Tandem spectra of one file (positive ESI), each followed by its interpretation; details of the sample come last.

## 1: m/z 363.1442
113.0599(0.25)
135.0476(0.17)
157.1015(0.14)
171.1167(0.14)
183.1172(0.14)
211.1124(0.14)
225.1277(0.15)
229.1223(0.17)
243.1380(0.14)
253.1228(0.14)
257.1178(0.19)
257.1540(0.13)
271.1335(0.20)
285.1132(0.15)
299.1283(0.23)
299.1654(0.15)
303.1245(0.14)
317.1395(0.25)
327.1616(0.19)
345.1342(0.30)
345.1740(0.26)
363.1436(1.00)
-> Ion C19H23O7+, likely [M+H]+ of C19H22O7; structure open. Confidence 0.76. Retention time: 5.5 min.
Possible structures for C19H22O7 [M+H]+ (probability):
- Nagilactone C, CC(C)c1oc(=O)cc2c1C(O)C1OC(=O)C3(C)C(O)C4OC4C2(C)C13: 0.09
- CC1C(=O)OC2CC34C5OC(=O)C3(OC3OC(=O)C(C)C34C(C)C5C)C21: 0.06
- other: 0.85
Peaks:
- 363.1436 = C19H23O7+ precursor
- 345.1342 = C19H21O6+ loss of H2O
- 317.1395 = C18H21O5+ loss of CH2O2
- 303.1245 = C17H19O5+ loss of C2H4O2
- 299.1283 = C18H19O4+ loss of CH2O2 + H2O
- 285.1132 = C17H17O4+ loss of C2H6O3
- 271.1335 = C17H19O3+ loss of C2H4O4
- 257.1540 = C17H21O2+
- 257.1178 = C16H17O3+
- 253.1228 = C17H17O2+
- 243.1380 = C16H19O2+
- 229.1223 = C15H17O2+
- 225.1277 = C16H17O+
- 211.1124 = C15H15O+
- 183.1172 = C14H15+
- 171.1167 = C13H15+
- 157.1015 = C12H13+
- 113.0599 = C6H9O2+

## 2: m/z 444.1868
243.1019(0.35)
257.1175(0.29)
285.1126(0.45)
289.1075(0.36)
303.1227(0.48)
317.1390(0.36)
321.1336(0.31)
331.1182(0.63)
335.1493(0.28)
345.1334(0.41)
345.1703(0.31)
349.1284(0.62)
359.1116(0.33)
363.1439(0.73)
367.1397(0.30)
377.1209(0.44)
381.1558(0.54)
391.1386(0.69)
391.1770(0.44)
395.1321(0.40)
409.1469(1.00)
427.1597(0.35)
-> Ion C20H30NO10+, likely [M+NH4]+ of C20H26O10; structure open. Confidence 0.98. Retention time: 5.5 min.
Peaks:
- 427.1597 = C20H27O10+ loss of NH3
- 391.1386 = C20H23O8+ loss of 2 H2O + NH3
- 381.1558 = C19H25O8+ loss of CH5NO2
- 367.1397 = C18H23O8+ loss of C2H7NO2
- 363.1439 = C19H23O7+ loss of CH7NO3
- 359.1116 = C19H19O7+ loss of CH11NO3
- 349.1284 = C18H21O7+ loss of C2H9NO3
- 345.1334 = C19H21O6+ loss of CH9NO4
- 335.1493 = C18H23O6+
- 331.1182 = C18H19O6+
- 321.1336 = C17H21O6+
- 317.1390 = C18H21O5+
- 303.1227 = C17H19O5+
- 285.1126 = C17H17O4+
- 243.1019 = C15H15O3+

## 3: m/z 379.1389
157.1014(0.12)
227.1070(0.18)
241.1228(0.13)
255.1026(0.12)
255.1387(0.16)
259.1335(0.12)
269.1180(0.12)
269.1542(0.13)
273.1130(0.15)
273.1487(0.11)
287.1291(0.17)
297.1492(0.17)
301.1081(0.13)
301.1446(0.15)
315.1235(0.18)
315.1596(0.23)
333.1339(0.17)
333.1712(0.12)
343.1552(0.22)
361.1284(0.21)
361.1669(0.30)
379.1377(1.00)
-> Best ion formula, uncertain: C19H23O8+. Confidence 0.81. Retention time: 5.5 min.
Peaks:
- 379.1377 = C19H23O8+ precursor
- 361.1284 = C19H21O7+ loss of H2O
- 333.1339 = C18H21O6+ loss of CH2O2
- 315.1235 = C18H19O5+ loss of CH2O2 + H2O
- 301.1446 = C18H21O4+ loss of CH2O4
- 301.1081 = C17H17O5+ loss of C2H6O3
- 287.1291 = C17H19O4+ loss of C2H4O4
- 273.1487 = C17H21O3+
- 273.1130 = C16H17O4+
- 269.1180 = C17H17O3+
- 259.1335 = C16H19O3+
- 255.1387 = C17H19O2+
- 255.1026 = C16H15O3+
- 241.1228 = C16H17O2+
- 227.1070 = C15H15O2+
- 157.1014 = C12H13+

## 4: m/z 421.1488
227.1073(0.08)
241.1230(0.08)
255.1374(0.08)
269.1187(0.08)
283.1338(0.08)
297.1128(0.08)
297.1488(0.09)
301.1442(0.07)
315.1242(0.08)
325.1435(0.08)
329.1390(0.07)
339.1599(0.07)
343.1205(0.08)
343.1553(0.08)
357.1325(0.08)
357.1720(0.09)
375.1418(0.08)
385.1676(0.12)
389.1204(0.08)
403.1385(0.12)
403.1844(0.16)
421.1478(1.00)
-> Best ion formula, uncertain: C21H25O9+. This scan alone may not settle the call. Confidence 0.90. Retention time: 5.5 min.
Peaks:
- 421.1478 = C21H25O9+ precursor
- 403.1385 = C21H23O8+ loss of H2O
- 357.1325 = C20H21O6+ loss of CH2O2 + H2O
- 343.1553 = C20H23O5+ loss of CH2O4
- 329.1390 = C19H21O5+ loss of C2H4O4
- 325.1435 = C20H21O4+ loss of CH4O5
- 315.1242 = C18H19O5+
- 301.1442 = C18H21O4+
- 297.1488 = C19H21O3+
- 297.1128 = C18H17O4+
- 283.1338 = C18H19O3+
- 269.1187 = C17H17O3+
- 255.1374 = C17H19O2+
- 241.1230 = C16H17O2+
- 227.1073 = C15H15O2+

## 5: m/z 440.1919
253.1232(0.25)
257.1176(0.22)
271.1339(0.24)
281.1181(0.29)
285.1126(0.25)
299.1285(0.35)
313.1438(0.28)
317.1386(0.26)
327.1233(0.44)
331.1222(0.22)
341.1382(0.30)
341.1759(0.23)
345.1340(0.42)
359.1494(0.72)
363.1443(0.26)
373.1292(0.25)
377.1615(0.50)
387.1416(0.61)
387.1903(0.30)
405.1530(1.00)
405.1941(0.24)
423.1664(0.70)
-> Ion formula C21H30NO9+; adduct and structure open. Confidence 0.99. Retention time: 5.5 min.
Peaks:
- 423.1664 = C21H27O9+ loss of NH3
- 387.1903 = C18H29NO8+•
- 377.1615 = C20H25O7+ loss of CH5NO2
- 373.1292 = C20H21O7+ loss of CH9NO2
- 363.1443 = C19H23O7+ loss of C2H7NO2
- 359.1494 = C20H23O6+ loss of CH7NO3
- 345.1340 = C19H21O6+ loss of C2H9NO3
- 341.1382 = C20H21O5+ loss of CH9NO4
- 327.1233 = C19H19O5+
- 317.1386 = C18H21O5+
- 313.1438 = C19H21O4+
- 299.1285 = C18H19O4+
- 281.1181 = C18H17O3+
- 271.1339 = C17H19O3+
- 257.1176 = C16H17O3+

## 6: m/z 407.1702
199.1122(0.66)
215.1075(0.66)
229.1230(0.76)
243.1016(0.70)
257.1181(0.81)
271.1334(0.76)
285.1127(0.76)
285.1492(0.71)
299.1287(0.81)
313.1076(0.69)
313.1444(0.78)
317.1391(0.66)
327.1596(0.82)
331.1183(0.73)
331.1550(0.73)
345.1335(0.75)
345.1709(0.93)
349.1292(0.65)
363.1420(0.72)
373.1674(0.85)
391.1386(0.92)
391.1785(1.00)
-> Ion C21H27O8+, likely [M+H]+ of C21H26O8; structure open. This scan alone may not settle the call. Confidence 0.76. Retention time: 5.6 min.
Peaks:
- 391.1386 = C20H23O8+ loss of CH4
- 349.1292 = C18H21O7+ loss of C3H6O
- 345.1709 = C20H25O5+ loss of CH2O3
- 345.1335 = C19H21O6+ loss of C2H6O2
- 331.1550 = C19H23O5+ loss of C2H4O3
- 331.1183 = C18H19O6+ loss of C3H8O2
- 327.1596 = C20H23O4+ loss of CH4O4
- 317.1391 = C18H21O5+ loss of C3H6O3
- 313.1444 = C19H21O4+ loss of C2H6O4
- 313.1076 = C18H17O5+ loss of C3H10O3
- 299.1287 = C18H19O4+
- 285.1492 = C18H21O3+
- 285.1127 = C17H17O4+
- 271.1334 = C17H19O3+
- 257.1181 = C16H17O3+
- 243.1016 = C15H15O3+
- 229.1230 = C15H17O2+
- 215.1075 = C14H15O2+
- 199.1122 = C14H15O+

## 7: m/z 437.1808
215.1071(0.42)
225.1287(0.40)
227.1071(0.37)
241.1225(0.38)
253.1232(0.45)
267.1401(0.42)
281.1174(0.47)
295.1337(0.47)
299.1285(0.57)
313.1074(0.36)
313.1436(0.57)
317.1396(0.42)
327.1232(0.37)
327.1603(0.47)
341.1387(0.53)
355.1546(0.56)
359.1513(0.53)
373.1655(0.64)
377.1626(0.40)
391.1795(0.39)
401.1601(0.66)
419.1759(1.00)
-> Ion C22H29O9+, likely [M+H]+ of C22H28O9; structure open. Confidence 0.87. Retention time: 5.6 min.
Peaks:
- 401.1601 = C22H25O7+ loss of 2 H2O
- 373.1655 = C21H25O6+ loss of CH2O2 + H2O
- 355.1546 = C21H23O5+ loss of CH6O4
- 341.1387 = C20H21O5+ loss of C2H8O4
- 327.1603 = C20H23O4+
- 327.1232 = C19H19O5+
- 317.1396 = C18H21O5+
- 313.1436 = C19H21O4+
- 299.1285 = C18H19O4+
- 295.1337 = C19H19O3+
- 253.1232 = C17H17O2+
- 241.1225 = C16H17O2+
- 227.1071 = C15H15O2+
- 225.1287 = C16H17O+
- 215.1071 = C14H15O2+

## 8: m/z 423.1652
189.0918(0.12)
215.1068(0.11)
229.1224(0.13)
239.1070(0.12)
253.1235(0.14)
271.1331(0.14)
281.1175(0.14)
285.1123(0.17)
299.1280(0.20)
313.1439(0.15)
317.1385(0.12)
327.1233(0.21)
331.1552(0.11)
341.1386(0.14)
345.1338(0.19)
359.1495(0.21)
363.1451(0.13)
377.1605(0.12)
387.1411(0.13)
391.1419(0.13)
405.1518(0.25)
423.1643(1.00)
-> Ion C21H27O9+, likely [M+H]+ of C21H26O9; structure open. Confidence 0.85. Retention time: 5.6 min.
Peaks:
- 423.1643 = C21H27O9+ precursor
- 377.1605 = C20H25O7+ loss of CH2O2
- 363.1451 = C19H23O7+ loss of C2H4O2
- 359.1495 = C20H23O6+ loss of CH2O2 + H2O
- 345.1338 = C19H21O6+ loss of C2H6O3
- 341.1386 = C20H21O5+ loss of CH6O4
- 331.1552 = C19H23O5+ loss of C2H4O4
- 327.1233 = C19H19O5+ loss of C2H8O4
- 317.1385 = C18H21O5+
- 313.1439 = C19H21O4+
- 299.1280 = C18H19O4+
- 285.1123 = C17H17O4+
- 281.1175 = C18H17O3+
- 271.1331 = C17H19O3+
- 253.1235 = C17H17O2+
- 239.1070 = C16H15O2+
- 229.1224 = C15H17O2+
- 215.1068 = C14H15O2+
- 189.0918 = C12H13O2+

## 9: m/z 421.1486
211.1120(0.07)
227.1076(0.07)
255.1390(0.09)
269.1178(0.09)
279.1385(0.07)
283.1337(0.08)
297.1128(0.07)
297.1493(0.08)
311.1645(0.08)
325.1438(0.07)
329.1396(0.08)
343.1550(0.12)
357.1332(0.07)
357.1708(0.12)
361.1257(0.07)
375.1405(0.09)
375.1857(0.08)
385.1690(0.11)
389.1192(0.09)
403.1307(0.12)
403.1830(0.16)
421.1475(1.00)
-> Best ion formula, uncertain: C21H25O9+. This scan alone may not settle the call. Confidence 0.89. Retention time: 5.7 min.
Peaks:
- 421.1475 = C21H25O9+ precursor
- 357.1332 = C20H21O6+ loss of CH2O2 + H2O
- 343.1550 = C20H23O5+ loss of CH2O4
- 329.1396 = C19H21O5+ loss of C2H4O4
- 325.1438 = C20H21O4+ loss of CH4O5
- 297.1493 = C19H21O3+
- 297.1128 = C18H17O4+
- 283.1337 = C18H19O3+
- 279.1385 = C19H19O2+
- 269.1178 = C17H17O3+
- 255.1390 = C17H19O2+
- 227.1076 = C15H15O2+
- 211.1120 = C15H15O+

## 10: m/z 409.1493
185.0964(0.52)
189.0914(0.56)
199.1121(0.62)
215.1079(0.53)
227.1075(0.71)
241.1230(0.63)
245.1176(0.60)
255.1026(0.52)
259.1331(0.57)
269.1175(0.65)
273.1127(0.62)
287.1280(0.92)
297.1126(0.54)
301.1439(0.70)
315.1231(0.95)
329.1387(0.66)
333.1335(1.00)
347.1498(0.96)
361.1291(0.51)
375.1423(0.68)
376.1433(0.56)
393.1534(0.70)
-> Ion C20H25O9+, likely [M+H]+ of C20H24O9; structure open. Confidence 0.83. Retention time: 5.7 min.
Peaks:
- 361.1291 = C19H21O7+ loss of CH4O2
- 347.1498 = C19H23O6+ loss of CH2O3
- 333.1335 = C18H21O6+ loss of C2H4O3
- 329.1387 = C19H21O5+ loss of CH4O4
- 315.1231 = C18H19O5+ loss of C2H6O4
- 301.1439 = C18H21O4+
- 297.1126 = C18H17O4+
- 287.1280 = C17H19O4+
- 273.1127 = C16H17O4+
- 269.1175 = C17H17O3+
- 259.1331 = C16H19O3+
- 255.1026 = C16H15O3+
- 245.1176 = C15H17O3+
- 241.1230 = C16H17O2+
- 227.1075 = C15H15O2+
- 215.1079 = C14H15O2+
- 199.1121 = C14H15O+
- 189.0914 = C12H13O2+
- 185.0964 = C13H13O+

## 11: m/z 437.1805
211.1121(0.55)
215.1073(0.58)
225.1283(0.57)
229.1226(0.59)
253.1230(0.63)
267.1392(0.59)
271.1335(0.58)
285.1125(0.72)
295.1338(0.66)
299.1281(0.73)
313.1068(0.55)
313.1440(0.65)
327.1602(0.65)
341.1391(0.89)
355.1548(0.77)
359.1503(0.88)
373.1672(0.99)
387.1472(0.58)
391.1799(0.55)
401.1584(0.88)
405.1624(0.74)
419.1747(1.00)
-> Ion C22H29O9+, likely [M+H]+ of C22H28O9; structure open. Confidence 0.94. Retention time: 5.7 min.
Peaks:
- 401.1584 = C22H25O7+ loss of 2 H2O
- 359.1503 = C20H23O6+ loss of C2H6O3
- 355.1548 = C21H23O5+ loss of CH6O4
- 341.1391 = C20H21O5+ loss of C2H8O4
- 327.1602 = C20H23O4+
- 313.1440 = C19H21O4+
- 299.1281 = C18H19O4+
- 295.1338 = C19H19O3+
- 285.1125 = C17H17O4+
- 271.1335 = C17H19O3+
- 267.1392 = C18H19O2+
- 253.1230 = C17H17O2+
- 229.1226 = C15H17O2+
- 225.1283 = C16H17O+
- 215.1073 = C14H15O2+
- 211.1121 = C15H15O+

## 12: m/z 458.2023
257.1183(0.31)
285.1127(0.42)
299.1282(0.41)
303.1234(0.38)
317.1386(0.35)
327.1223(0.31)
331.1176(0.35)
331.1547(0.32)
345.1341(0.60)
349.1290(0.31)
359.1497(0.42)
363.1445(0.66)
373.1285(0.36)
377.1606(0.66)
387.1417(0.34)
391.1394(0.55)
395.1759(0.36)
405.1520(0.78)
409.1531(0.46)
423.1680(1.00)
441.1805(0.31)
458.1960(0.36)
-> Ion C21H32NO10+, likely [M+NH4]+ of C21H28O10; structure open. Confidence 0.97. Retention time: 5.7 min.
Peaks:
- 391.1394 = C20H23O8+ loss of CH9NO2
- 377.1606 = C20H25O7+ loss of CH7NO3
- 373.1285 = C20H21O7+ loss of CH11NO3
- 363.1445 = C19H23O7+ loss of C2H9NO3
- 359.1497 = C20H23O6+ loss of CH9NO4
- 349.1290 = C18H21O7+
- 345.1341 = C19H21O6+
- 331.1547 = C19H23O5+
- 331.1176 = C18H19O6+
- 327.1223 = C19H19O5+
- 317.1386 = C18H21O5+
- 299.1282 = C18H19O4+

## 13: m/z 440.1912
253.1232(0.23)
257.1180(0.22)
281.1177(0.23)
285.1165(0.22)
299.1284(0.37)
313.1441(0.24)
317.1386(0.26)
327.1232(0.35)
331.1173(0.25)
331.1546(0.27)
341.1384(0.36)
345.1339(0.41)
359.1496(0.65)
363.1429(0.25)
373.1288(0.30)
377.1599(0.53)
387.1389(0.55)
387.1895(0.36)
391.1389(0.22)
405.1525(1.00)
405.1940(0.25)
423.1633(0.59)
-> Ion formula C21H30NO9+; adduct and structure open. Confidence 1.00. Retention time: 5.7 min.
Peaks:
- 391.1389 = C20H23O8+ loss of CH7NO
- 387.1895 = C18H29NO8+•
- 377.1599 = C20H25O7+ loss of CH5NO2
- 373.1288 = C20H21O7+ loss of CH9NO2
- 363.1429 = C19H23O7+ loss of C2H7NO2
- 359.1496 = C20H23O6+ loss of CH7NO3
- 345.1339 = C19H21O6+ loss of C2H9NO3
- 341.1384 = C20H21O5+ loss of CH9NO4
- 331.1546 = C19H23O5+
- 331.1173 = C18H19O6+
- 327.1232 = C19H19O5+
- 317.1386 = C18H21O5+
- 313.1441 = C19H21O4+
- 299.1284 = C18H19O4+
- 281.1177 = C18H17O3+
- 257.1180 = C16H17O3+

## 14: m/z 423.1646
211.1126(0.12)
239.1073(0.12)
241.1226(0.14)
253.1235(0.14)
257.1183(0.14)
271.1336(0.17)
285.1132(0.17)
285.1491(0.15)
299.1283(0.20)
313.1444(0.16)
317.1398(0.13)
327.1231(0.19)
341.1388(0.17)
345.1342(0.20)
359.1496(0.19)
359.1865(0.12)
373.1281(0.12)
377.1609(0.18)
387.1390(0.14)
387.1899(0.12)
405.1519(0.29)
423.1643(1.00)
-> Ion C21H27O9+, likely [M+H]+ of C21H26O9; structure open. Confidence 0.86. Retention time: 5.7 min.
Peaks:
- 423.1643 = C21H27O9+ precursor
- 377.1609 = C20H25O7+ loss of CH2O2
- 373.1281 = C20H21O7+ loss of CH6O2
- 359.1496 = C20H23O6+ loss of CH2O2 + H2O
- 345.1342 = C19H21O6+ loss of C2H6O3
- 341.1388 = C20H21O5+ loss of CH6O4
- 327.1231 = C19H19O5+ loss of C2H8O4
- 317.1398 = C18H21O5+
- 313.1444 = C19H21O4+
- 299.1283 = C18H19O4+
- 285.1491 = C18H21O3+
- 285.1132 = C17H17O4+
- 271.1336 = C17H19O3+
- 257.1183 = C16H17O3+
- 253.1235 = C17H17O2+
- 241.1226 = C16H17O2+
- 239.1073 = C16H15O2+
- 211.1126 = C15H15O+

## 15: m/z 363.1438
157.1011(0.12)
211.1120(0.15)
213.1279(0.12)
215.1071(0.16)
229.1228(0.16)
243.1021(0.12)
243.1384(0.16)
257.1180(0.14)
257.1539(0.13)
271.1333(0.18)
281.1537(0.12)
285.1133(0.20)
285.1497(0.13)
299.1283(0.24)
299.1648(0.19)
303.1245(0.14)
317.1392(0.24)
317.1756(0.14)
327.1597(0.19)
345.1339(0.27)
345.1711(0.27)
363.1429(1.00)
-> Ion C19H23O7+, likely [M+H]+ of C19H22O7; structure open. Confidence 0.88. Retention time: 5.7 min.
Peaks:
- 363.1429 = C19H23O7+ precursor
- 345.1339 = C19H21O6+ loss of H2O
- 317.1392 = C18H21O5+ loss of CH2O2
- 299.1283 = C18H19O4+ loss of CH2O2 + H2O
- 285.1497 = C18H21O3+ loss of CH2O4
- 285.1133 = C17H17O4+ loss of C2H6O3
- 271.1333 = C17H19O3+ loss of C2H4O4
- 257.1539 = C17H21O2+
- 257.1180 = C16H17O3+
- 243.1384 = C16H19O2+
- 243.1021 = C15H15O3+
- 229.1228 = C15H17O2+
- 215.1071 = C14H15O2+
- 213.1279 = C15H17O+
- 211.1120 = C15H15O+
- 157.1011 = C12H13+

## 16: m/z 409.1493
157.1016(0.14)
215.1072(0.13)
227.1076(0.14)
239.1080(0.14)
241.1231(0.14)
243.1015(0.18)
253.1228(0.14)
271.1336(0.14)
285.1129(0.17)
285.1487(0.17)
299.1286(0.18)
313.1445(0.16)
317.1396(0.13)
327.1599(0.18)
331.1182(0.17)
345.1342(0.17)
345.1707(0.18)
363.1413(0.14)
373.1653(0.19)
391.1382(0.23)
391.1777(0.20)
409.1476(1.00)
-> Ion C20H25O9+, likely [M+H]+ of C20H24O9; structure open. Confidence 0.77. Retention time: 5.8 min.
Peaks:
- 409.1476 = C20H25O9+ precursor
- 391.1382 = C20H23O8+ loss of H2O
- 345.1342 = C19H21O6+ loss of CH2O2 + H2O
- 331.1182 = C18H19O6+ loss of C2H6O3
- 317.1396 = C18H21O5+ loss of C2H4O4
- 313.1445 = C19H21O4+ loss of CH4O5
- 299.1286 = C18H19O4+
- 285.1487 = C18H21O3+
- 285.1129 = C17H17O4+
- 271.1336 = C17H19O3+
- 253.1228 = C17H17O2+
- 243.1015 = C15H15O3+
- 241.1231 = C16H17O2+
- 239.1080 = C16H15O2+
- 227.1076 = C15H15O2+
- 215.1072 = C14H15O2+
- 157.1016 = C12H13+

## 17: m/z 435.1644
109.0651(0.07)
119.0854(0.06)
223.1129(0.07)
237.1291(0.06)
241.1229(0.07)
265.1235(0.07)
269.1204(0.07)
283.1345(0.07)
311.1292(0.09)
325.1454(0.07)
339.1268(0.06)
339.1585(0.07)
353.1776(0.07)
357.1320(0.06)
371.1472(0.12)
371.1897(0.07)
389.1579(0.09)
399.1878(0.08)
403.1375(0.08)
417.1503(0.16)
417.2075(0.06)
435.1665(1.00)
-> Best ion formula, uncertain: C22H27O9+. This scan alone may not settle the call. Confidence 0.83. Retention time: 5.8 min.
Peaks:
- 435.1665 = C22H27O9+ precursor
- 339.1585 = C21H23O4+ loss of CH4O5
- 311.1292 = C19H19O4+
- 283.1345 = C18H19O3+
- 265.1235 = C18H17O2+
- 241.1229 = C16H17O2+
- 223.1129 = C16H15O+
- 119.0854 = C9H11+
- 109.0651 = C7H9O+

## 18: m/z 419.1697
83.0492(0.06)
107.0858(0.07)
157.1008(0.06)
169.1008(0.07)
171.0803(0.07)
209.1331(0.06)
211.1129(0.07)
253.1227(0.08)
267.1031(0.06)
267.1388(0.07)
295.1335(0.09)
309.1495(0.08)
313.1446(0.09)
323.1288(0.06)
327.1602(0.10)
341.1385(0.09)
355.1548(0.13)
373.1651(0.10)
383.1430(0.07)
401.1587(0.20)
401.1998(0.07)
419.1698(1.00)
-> Reads as metal adduct ion. Confidence 0.63. Retention time: 5.8 min.

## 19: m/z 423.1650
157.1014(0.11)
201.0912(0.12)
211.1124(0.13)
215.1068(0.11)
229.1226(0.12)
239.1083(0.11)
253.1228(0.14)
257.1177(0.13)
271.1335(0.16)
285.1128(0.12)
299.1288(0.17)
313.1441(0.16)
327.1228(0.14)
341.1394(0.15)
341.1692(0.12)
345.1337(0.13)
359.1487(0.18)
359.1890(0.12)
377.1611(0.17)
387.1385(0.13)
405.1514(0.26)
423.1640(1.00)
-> Ion C21H27O9+, likely [M+H]+ of C21H26O9; structure open. Confidence 0.87. Retention time: 5.8 min.
Peaks:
- 423.1640 = C21H27O9+ precursor
- 377.1611 = C20H25O7+ loss of CH2O2
- 359.1487 = C20H23O6+ loss of CH2O2 + H2O
- 345.1337 = C19H21O6+ loss of C2H6O3
- 341.1394 = C20H21O5+ loss of CH6O4
- 327.1228 = C19H19O5+ loss of C2H8O4
- 313.1441 = C19H21O4+
- 299.1288 = C18H19O4+
- 285.1128 = C17H17O4+
- 271.1335 = C17H19O3+
- 257.1177 = C16H17O3+
- 253.1228 = C17H17O2+
- 229.1226 = C15H17O2+
- 215.1068 = C14H15O2+
- 211.1124 = C15H15O+
- 201.0912 = C13H13O2+
- 157.1014 = C12H13+

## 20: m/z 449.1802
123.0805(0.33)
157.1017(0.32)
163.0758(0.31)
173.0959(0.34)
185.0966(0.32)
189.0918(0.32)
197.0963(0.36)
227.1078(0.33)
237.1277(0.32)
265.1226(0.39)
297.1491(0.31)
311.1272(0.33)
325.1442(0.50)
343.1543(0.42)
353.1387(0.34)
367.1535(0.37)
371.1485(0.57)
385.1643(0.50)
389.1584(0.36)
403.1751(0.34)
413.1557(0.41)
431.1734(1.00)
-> Best ion formula, uncertain: C23H29O9+. Confidence 0.85. Retention time: 5.8 min.
Peaks:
- 403.1751 = C22H27O7+ loss of CH2O2
- 389.1584 = C21H25O7+ loss of C2H4O2
- 385.1643 = C22H25O6+ loss of CH2O2 + H2O
- 371.1485 = C21H23O6+ loss of C2H6O3
- 367.1535 = C22H23O5+ loss of CH6O4
- 353.1387 = C21H21O5+ loss of C2H8O4
- 343.1543 = C20H23O5+
- 325.1442 = C20H21O4+
- 311.1272 = C19H19O4+
- 297.1491 = C19H21O3+
- 265.1226 = C18H17O2+
- 237.1277 = C17H17O+
- 227.1078 = C15H15O2+
- 197.0963 = C14H13O+
- 189.0918 = C12H13O2+
- 185.0966 = C13H13O+
- 173.0959 = C12H13O+
- 163.0758 = C10H11O2+
- 157.1017 = C12H13+
- 123.0805 = C8H11O+

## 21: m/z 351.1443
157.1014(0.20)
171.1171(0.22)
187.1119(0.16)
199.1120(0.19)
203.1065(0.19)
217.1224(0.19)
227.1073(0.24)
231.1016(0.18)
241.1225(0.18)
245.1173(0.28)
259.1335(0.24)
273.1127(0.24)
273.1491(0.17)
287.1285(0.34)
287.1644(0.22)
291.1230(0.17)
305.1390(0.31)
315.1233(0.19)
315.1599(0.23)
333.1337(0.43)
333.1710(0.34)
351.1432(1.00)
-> Ion C18H23O7+, likely [M+H]+ of C18H22O7; structure open. Confidence 0.89. Retention time: 5.9 min.
Peaks:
- 351.1432 = C18H23O7+ precursor
- 333.1337 = C18H21O6+ loss of H2O
- 315.1233 = C18H19O5+ loss of 2 H2O
- 305.1390 = C17H21O5+ loss of CH2O2
- 291.1230 = C16H19O5+ loss of C2H4O2
- 287.1285 = C17H19O4+ loss of CH2O2 + H2O
- 273.1491 = C17H21O3+ loss of CH2O4
- 273.1127 = C16H17O4+ loss of C2H6O3
- 259.1335 = C16H19O3+ loss of C2H4O4
- 245.1173 = C15H17O3+
- 241.1225 = C16H17O2+
- 231.1016 = C14H15O3+
- 227.1073 = C15H15O2+
- 217.1224 = C14H17O2+
- 203.1065 = C13H15O2+
- 199.1120 = C14H15O+
- 187.1119 = C13H15O+
- 171.1171 = C13H15+
- 157.1014 = C12H13+

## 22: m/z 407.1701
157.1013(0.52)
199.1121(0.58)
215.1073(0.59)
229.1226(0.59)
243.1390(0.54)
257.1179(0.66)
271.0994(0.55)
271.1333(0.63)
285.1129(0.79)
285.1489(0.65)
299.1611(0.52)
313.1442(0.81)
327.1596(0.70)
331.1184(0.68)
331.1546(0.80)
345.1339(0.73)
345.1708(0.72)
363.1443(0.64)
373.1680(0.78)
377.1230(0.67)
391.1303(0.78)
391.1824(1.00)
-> Ion C21H27O8+, likely [M+H]+ of C21H26O8; structure open. Confidence 0.80. Retention time: 5.9 min.
Peaks:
- 377.1230 = C19H21O8+ loss of C2H6
- 363.1443 = C19H23O7+ loss of C2H4O
- 345.1708 = C20H25O5+ loss of CH2O3
- 345.1339 = C19H21O6+ loss of C2H6O2
- 331.1546 = C19H23O5+ loss of C2H4O3
- 331.1184 = C18H19O6+ loss of C3H8O2
- 327.1596 = C20H23O4+ loss of CH4O4
- 313.1442 = C19H21O4+ loss of C2H6O4
- 285.1489 = C18H21O3+
- 285.1129 = C17H17O4+
- 271.1333 = C17H19O3+
- 257.1179 = C16H17O3+
- 243.1390 = C16H19O2+
- 229.1226 = C15H17O2+
- 215.1073 = C14H15O2+
- 199.1121 = C14H15O+
- 157.1013 = C12H13+

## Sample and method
Source given for the study: environmental samples
Instrument: Q Exactive
Extract: solid phase extraction (PPL), methanol
Method: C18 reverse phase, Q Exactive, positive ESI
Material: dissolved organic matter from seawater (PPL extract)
Project: Lab ETNP 2017 and 2018
Tags: DOM, marine metabolomes
Accession: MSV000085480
